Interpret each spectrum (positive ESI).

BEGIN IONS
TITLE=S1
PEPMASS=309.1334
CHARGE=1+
138.1279 100
195.1016 23 C11H15O3+
197.0808 34 C10H13O4+
199.0754 23 C13H11O2+
217.0865 27 C13H13O3+ loss of C3H8O3
231.1019 59 C14H15O3+ loss of C2H6O3
231.1377 20 C15H19O2+ loss of CH2O4
245.1542 19
259.0963 29 C15H15O4+ loss of CH6O2
263.1277 33 C15H19O4+ loss of CH2O2
277.1436 20
291.1229 42 C16H19O5+ loss of H2O
291.1589 30
309.1334 18 C16H21O6+ precursor
END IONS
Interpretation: C16H21O6+; most likely C16H20O6 as [M+H]+. No structure assigned. It comes off at 7.3 min.

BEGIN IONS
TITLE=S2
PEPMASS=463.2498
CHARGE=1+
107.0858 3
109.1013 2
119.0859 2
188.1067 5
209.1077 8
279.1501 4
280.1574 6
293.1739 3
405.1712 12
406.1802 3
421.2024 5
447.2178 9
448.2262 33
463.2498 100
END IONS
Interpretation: Neutral losses: C3H6 to 421.2024. Low-mass fragments fit 119.0859 C9H11+, 109.1013 C8H13+, 107.0858 C8H11+. Tentative formulas, best first: C30H31N4O+ 0.19. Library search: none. It comes off at 8.5 min.

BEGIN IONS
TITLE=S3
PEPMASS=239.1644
83.0857 6 C6H11+
85.1014 40 C6H13+
95.0856 8 C7H11+
109.0649 60 C7H9O+
111.0442 23 C6H7O2+
113.0962 46 C7H13O+
114.1278 22
127.0755 6 C7H11O2+
140.1073 4
181.1225 14 C11H17O2+ loss of C3H6O
193.1589 5 C13H21O+ loss of CH2O2
197.1537 19 C12H21O2+ loss of C2H2O
221.1539 5 C14H21O2+ loss of H2O
239.1644 100 C14H23O3+ precursor
END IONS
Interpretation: C14H23O3+; most likely C14H22O3 as [M+H]+. No structure assigned. It comes off at 9.4 min.

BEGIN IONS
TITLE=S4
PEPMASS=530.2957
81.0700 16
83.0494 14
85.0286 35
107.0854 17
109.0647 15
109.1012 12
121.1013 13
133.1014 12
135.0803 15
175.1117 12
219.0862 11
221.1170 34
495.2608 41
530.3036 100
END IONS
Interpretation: Low-mass fragments fit 135.0803 C9H11O+, 133.1014 C10H13+, 121.1013 C9H13+, 109.1012 C8H13+, 109.0647 C7H9O+, 107.0854 C8H11+, 85.0286 C4H5O2+, 83.0494 C5H7O+, 81.0700 C6H9+. No confident formula. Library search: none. It comes off at 9.1 min.

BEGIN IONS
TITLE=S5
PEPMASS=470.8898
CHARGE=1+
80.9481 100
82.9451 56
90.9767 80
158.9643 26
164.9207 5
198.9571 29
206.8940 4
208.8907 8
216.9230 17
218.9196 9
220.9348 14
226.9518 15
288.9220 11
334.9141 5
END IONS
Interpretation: Reads as inorganic or metal-containing ion. It comes off at 0.6 min.

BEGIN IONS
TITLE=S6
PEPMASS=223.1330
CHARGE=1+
81.0701 17 C6H9+
85.0286 70 C4H5O2+
121.1012 15 C9H13+
139.0755 100 C8H11O2+ loss of C5H8O
139.1117 27 C9H15O+ loss of C4H4O2
149.0235 97
151.0755 18 C9H11O2+ loss of C4H8O
159.1171 14 C12H15+ loss of CH2O2 + H2O
163.1120 24 C11H15O+ loss of C2H4O2
177.0551 20
177.0912 29 C11H13O2+ loss of C2H6O
177.1274 23 C12H17O+ loss of CH2O2
205.1226 35 C13H17O2+ loss of H2O
223.1329 88 C13H19O3+ precursor
END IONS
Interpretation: C13H19O3+; most likely C13H18O3 as [M+H]+. No structure assigned. It comes off at 6.5 min.

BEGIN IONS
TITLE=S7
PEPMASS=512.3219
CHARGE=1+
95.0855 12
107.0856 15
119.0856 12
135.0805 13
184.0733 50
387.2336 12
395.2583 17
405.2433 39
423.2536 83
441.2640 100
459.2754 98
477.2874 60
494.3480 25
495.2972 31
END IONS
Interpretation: Tentative formulas, best first: C27H46NO8+ 0.68. Under C27H46NO8+: fragments: 459.2754 C27H39O6+, 441.2640 C27H37O5+, 423.2536 C27H35O4+, 395.2583 C26H35O3+, 135.0805 C9H11O+, 119.0856 C9H11+, 107.0856 C8H11+, 95.0855 C7H11+. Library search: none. It comes off at 8.7 min.

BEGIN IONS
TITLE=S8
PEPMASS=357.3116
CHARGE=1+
119.0856 17 C9H11+
126.0914 10 C7H12NO+
133.1013 12 C10H13+
149.0962 13 C10H13O+
152.0707 16 C8H10NO2+
170.1541 10 C10H20NO+
177.0912 9 C11H13O2+
184.0970 100 C9H14NO3+
195.1017 38 C11H15O3+
213.1120 10
223.0964 8
224.0918 11
238.1075 26
266.1025 14
END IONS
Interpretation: C20H41N2O3+; most likely C20H40N2O3 as [M+H]+. No structure assigned. This scan alone may not settle the call. It comes off at 9.8 min.

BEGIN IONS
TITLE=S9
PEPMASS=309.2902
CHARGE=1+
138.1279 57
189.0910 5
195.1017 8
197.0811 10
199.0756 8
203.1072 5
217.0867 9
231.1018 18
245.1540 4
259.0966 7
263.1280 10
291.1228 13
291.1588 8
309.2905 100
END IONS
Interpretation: Tentative composition C19H37N2O+. This ion alone may not settle the call. It comes off at 7.2 min.

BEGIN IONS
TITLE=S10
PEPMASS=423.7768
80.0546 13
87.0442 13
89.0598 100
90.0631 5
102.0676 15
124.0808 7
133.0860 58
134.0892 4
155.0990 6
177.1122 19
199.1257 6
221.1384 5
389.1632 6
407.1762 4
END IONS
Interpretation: Low-mass fragments fit 133.0860 C6H13O3+, 89.0598 C4H9O2+, 87.0442 C4H7O2+. No confident formula. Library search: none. It comes off at 5.0 min.

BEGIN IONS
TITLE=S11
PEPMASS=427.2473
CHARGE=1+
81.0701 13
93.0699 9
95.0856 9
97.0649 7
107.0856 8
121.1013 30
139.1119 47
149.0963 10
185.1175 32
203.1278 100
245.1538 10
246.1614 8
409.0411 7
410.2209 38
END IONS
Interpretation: Neutral losses: NH3 to 410.2209. Low-mass fragments fit 149.0963 C10H13O+, 139.1119 C9H15O+, 121.1013 C9H13+, 107.0856 C8H11+, 97.0649 C6H9O+, 95.0856 C7H11+, 93.0699 C7H9+, 81.0701 C6H9+. Tentative formulas, best first: C18H39N2O7S+ 0.14. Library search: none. It comes off at 9.7 min.

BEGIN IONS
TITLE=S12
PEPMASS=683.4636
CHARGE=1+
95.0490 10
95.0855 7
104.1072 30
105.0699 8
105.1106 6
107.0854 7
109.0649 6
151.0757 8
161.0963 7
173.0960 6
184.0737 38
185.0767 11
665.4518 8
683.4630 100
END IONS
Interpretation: Tentative formulas, best first: C40H63N2O7+ 0.72. The first would be C40H62N2O7 as [M+H]+. Under C40H63N2O7+: fragments: 665.4518 C40H61N2O6+, 173.0960 C12H13O+, 161.0963 C11H13O+, 151.0757 C9H11O2+, 109.0649 C7H9O+, 107.0854 C8H11+, 105.0699 C8H9+, 104.1072 C5H14NO+, 95.0855 C7H11+, 95.0490 C6H7O+. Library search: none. It comes off at 8.5 min.

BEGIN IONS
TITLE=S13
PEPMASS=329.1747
81.0699 23 C6H9+
93.0700 17 C7H9+
95.0855 25 C7H11+
109.1012 20 C8H13+
157.1008 17 C12H13+
158.1180 48
159.1207 49
177.1305 21
255.1017 22 C16H15O3+ loss of C4H10O
269.1540 24 C18H21O2+ loss of C2H4O2
283.1697 28 C19H23O2+ loss of CH2O2
293.2108 37
311.1641 43 C20H23O3+ loss of H2O
329.1739 100 C20H25O4+ precursor
END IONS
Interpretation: Composition C20H25O4+; not identified further. It comes off at 9.1 min.

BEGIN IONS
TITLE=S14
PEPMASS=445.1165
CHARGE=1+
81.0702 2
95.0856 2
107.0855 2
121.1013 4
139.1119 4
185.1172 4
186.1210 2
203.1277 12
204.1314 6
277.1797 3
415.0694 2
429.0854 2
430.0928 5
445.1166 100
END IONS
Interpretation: Low-mass fragments fit 139.1119 C9H15O+, 121.1013 C9H13+, 107.0855 C8H11+, 95.0856 C7H11+, 81.0702 C6H9+. No confident formula. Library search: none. It comes off at 9.7 min.

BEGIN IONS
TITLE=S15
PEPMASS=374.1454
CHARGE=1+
85.0286 100 C4H5O2+
97.0285 50 C5H5O2+
127.0391 79 C6H7O3+
145.0497 72 C6H9O4+
163.0605 29 C6H11O5+
177.0756 24 C7H13O5+
247.0969 30 C14H15O4+
275.0915 34 C15H15O5+ loss of CH9NO4
293.1023 38 C15H17O6+ loss of CH7NO3
303.0869 22 C16H15O6+ loss of H9NO3
321.0970 55 C16H17O7+ loss of 2 H2O + NH3
339.0708 34
339.1084 54 C16H19O8+ loss of H2O + NH3
357.1185 25 C16H21O9+ loss of NH3
END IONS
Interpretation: Tentative composition C16H24NO9+. It comes off at 0.8 min.

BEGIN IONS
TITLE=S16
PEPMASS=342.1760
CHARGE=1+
87.0442 5 C4H7O2+
89.0598 7 C4H9O2+
103.0390 27 C4H7O3+
103.0754 8 C5H11O2+
113.0598 5 C6H9O2+
117.0547 100 C5H9O3+
133.0860 6 C6H13O3+
161.0810 5 C7H13O4+
243.1019 4
261.1123 9
279.1230 6
289.1071 8
307.1183 17
325.1255 15
END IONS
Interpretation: [M+NH4]+ of C13H24O9; a weak lead is COC(=O)COCCOCCOCCOCCOCC(=O)O or something close to it. Likely class: Carboxylic acids and derivatives. It comes off at 3.6 min.
Candidates for C13H24O9 [M+NH4]+, with the chance of each: COC(=O)COCCOCCOCCOCCOCC(=O)O 0.24; none of these 0.76

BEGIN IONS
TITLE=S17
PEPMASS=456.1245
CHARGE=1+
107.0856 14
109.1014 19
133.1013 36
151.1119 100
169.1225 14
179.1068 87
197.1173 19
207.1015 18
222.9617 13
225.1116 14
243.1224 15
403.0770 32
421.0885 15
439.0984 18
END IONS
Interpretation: Neutral losses: NH3 to 439.0984, H2O + NH3 to 421.0885. Tentative formulas, best first: C18H22N3O11+ 0.85. The first would be C18H21N3O11 as [M+H]+. Under C18H22N3O11+: main product ions: 439.0984 C18H19N2O11+, 421.0885 C18H17N2O10+, 403.0770 C18H15N2O9+, 243.1224 C12H19O5+, 225.1116 C12H17O4+, 207.1015 C12H15O3+, 197.1173 C11H17O3+, 179.1068 C11H15O2+, 169.1225 C10H17O2+, 151.1119 C10H15O+, 133.1013 C10H13+, 109.1014 C8H13+, 107.0856 C8H11+. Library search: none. It comes off at 8.9 min.

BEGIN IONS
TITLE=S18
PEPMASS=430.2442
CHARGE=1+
95.0856 21 C7H11+
97.0649 22 C6H9O+
99.0805 52 C6H11O+
107.0855 23 C8H11+
125.0961 21 C8H13O+
153.0547 28 C8H9O3+
177.0912 54 C11H13O2+
179.0703 28 C10H11O3+
195.1017 37 C11H15O3+
197.0804 23 C10H13O4+
219.1018 27 C13H15O3+
237.1121 100 C13H17O4+
255.1225 45 C13H19O5+
353.1979 19
END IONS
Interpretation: Tentative composition C21H36NO8+. It comes off at 9.8 min.

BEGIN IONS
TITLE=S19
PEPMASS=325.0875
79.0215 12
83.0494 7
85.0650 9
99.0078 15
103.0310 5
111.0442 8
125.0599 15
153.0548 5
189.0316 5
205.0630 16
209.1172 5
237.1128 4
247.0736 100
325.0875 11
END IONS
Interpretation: Low-mass fragments fit 125.0599 C7H9O2+, 111.0442 C6H7O2+, 99.0078 C4H3O3+, 85.0650 C5H9O+, 83.0494 C5H7O+. No confident formula. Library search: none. It comes off at 6.2 min.

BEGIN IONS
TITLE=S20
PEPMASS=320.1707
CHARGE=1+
91.0543 12 C7H7+
99.0442 100 C5H7O2+
177.0910 6 C11H13O2+
223.1127 7
228.1963 6
241.1228 18
274.1481 6
284.1747 7
285.1125 6
285.1484 13
302.1424 10
302.1771 12
303.1235 8
303.1594 21
END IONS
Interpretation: C14H26NO7+; most likely C14H22O7 as [M+NH4]+. No structure assigned. This scan alone may not settle the call. It comes off at 6.5 min.

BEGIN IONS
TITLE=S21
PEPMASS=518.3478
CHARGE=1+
83.0494 31 C5H7O+
107.0856 18 C8H11+
149.0962 20 C10H13O+
191.0917 18 C8H15O5+
219.1012 17 C13H15O3+
219.1375 18 C14H19O2+
229.1587 21 C16H21O+
247.1700 17 C16H23O2+
275.1643 18 C17H23O3+
411.2380 20
465.2485 17
483.2602 100
500.3378 25 C30H46NO5+ loss of H2O
518.3488 82 C30H48NO6+ precursor
END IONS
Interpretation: Tentative composition C30H48NO6+. It comes off at 8.1 min.

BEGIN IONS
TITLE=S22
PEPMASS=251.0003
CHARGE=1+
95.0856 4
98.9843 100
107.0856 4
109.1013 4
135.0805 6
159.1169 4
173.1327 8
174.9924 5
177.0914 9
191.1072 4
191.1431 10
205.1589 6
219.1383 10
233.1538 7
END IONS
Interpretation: [M+H]+ of C6H13Cl2O4P; a weak lead is Bis-(1-chloro-2-propyl) phosphate, CC(CCl)OP(=O)(O)OC(C)CCl or something close to it. It comes off at 9.3 min.
Candidates for C6H13Cl2O4P [M+H]+, with the chance of each: Bis-(1-chloro-2-propyl) phosphate, CC(CCl)OP(=O)(O)OC(C)CCl 0.35; bis(2-chloropropyl) hydrogen phosphate, CC(Cl)COP(=O)(O)OCC(C)Cl 0.03; none of these 0.62

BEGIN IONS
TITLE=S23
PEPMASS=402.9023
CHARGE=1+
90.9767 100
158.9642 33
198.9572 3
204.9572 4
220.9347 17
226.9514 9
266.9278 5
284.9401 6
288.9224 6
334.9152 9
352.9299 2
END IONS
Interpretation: Reads as inorganic or metal-containing ion. It comes off at 0.6 min.

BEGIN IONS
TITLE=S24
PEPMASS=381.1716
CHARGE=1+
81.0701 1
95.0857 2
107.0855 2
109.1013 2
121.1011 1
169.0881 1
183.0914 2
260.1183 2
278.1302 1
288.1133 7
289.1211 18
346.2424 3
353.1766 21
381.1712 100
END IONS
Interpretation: Neutral losses: CO to 353.1766. Low-mass fragments fit 121.1011 C9H13+, 109.1013 C8H13+, 107.0855 C8H11+, 95.0857 C7H11+, 81.0701 C6H9+. No confident formula. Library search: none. It comes off at 9.8 min.

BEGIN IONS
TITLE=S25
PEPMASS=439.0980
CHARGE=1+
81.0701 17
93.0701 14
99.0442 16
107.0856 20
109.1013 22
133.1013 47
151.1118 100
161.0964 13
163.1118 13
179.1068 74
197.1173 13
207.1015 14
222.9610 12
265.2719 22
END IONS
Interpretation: Low-mass fragments fit 163.1118 C11H15O+, 151.1118 C10H15O+, 133.1013 C10H13+, 109.1013 C8H13+, 107.0856 C8H11+, 99.0442 C5H7O2+, 93.0701 C7H9+, 81.0701 C6H9+. Tentative formulas, best first: C14H25NaO12P+ 0.25. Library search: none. It comes off at 8.9 min.

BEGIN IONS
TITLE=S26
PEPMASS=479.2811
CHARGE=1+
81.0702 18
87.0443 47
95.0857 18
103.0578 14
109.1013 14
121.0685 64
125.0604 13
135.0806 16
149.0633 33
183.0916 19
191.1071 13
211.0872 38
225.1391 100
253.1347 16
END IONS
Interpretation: Low-mass fragments fit 135.0806 C9H11O+, 109.1013 C8H13+, 95.0857 C7H11+, 87.0443 C4H7O2+, 81.0702 C6H9+. No confident formula. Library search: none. It comes off at 9.4 min.

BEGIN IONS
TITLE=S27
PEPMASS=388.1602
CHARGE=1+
247.0966 24 C14H15O4+
261.1122 35 C15H17O4+
289.1071 45 C16H17O5+ loss of CH9NO4
289.1431 26
307.1175 69 C16H19O6+ loss of CH7NO3
317.1020 28 C17H17O6+ loss of H9NO3
325.1282 49 C16H21O7+ loss of CH5NO2
326.0211 39
335.1123 69 C17H19O7+ loss of 2 H2O + NH3
335.1493 39
353.1230 91 C17H21O8+ loss of H2O + NH3
353.1605 28
371.0432 100
371.1334 33 C17H23O9+ loss of NH3
END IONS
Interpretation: C17H26NO9+; most likely C17H22O9 as [M+NH4]+. No structure assigned. Likely class: Prenol lipids. It comes off at 3.9 min.

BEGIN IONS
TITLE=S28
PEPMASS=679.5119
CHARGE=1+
100.1121 31 C6H14N+
111.0442 4 C6H7O2+
128.0709 4 C6H10NO2+
139.0863 4 C7H11N2O+
182.1540 11 C11H20NO+
209.1650 32 C12H21N2O+
210.1490 34 C12H20NO2+
226.1923 7 C12H24N3O+
326.2803 6 C18H36N3O2+
336.2287 7 C18H30N3O3+
435.3339 6 C24H43N4O3+
452.3589 4 C24H46N5O3+
661.5015 14 C36H65N6O5+ loss of H2O
679.5121 100 C36H67N6O6+ precursor
END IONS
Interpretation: [M+H]+ of C36H66N6O6; a weak lead is O=C1CCCCC(=O)NCCCCCCNC(=O)CCCCC(=O)NCCCCCCNC(=O)CCCCC(=O)NCCCCCCN1 or something close to it. Likely class: Lactams. It comes off at 5.2 min.
Candidates for C36H66N6O6 [M+H]+, with the chance of each: O=C1CCCCC(=O)NCCCCCCNC(=O)CCCCC(=O)NCCCCCCNC(=O)CCCCC(=O)NCCCCCCN1 0.35; none of these 0.65

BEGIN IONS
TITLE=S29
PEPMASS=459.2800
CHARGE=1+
87.0442 10 C4H7O2+
89.0598 100 C4H9O2+ (piece *CCOCCO)
133.0861 63 C6H13O3+ (piece *CCOCCOCCO)
177.1125 12 C8H17O4+ (piece *CCOCCOCCOCCO)
360.1138 3
360.1534 3
378.1222 4
378.1694 3
396.1337 3
406.1191 4
406.1655 4
424.1289 5
424.1799 4
442.1332 3
END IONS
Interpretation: Likely decaethylene glycol, OCCOCCOCCOCCOCCOCCOCCOCCOCCOCCO (C20H42O11, [M+H]+). Likely class: Organooxygen compounds. It comes off at 3.9 min.
Candidates for C20H42O11 [M+H]+, with the chance of each: decaethylene glycol, OCCOCCOCCOCCOCCOCCOCCOCCOCCOCCO 0.88; none of these 0.12

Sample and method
Source given for the study: Ocean Environmental Samples
MS platform: Q Exactive
Study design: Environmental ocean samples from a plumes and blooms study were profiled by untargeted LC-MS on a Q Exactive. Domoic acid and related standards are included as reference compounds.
Run details: method: Q Exactive LC-MS
Project: 220420 PlumesBlooms EnvMetabOrbi
Accession: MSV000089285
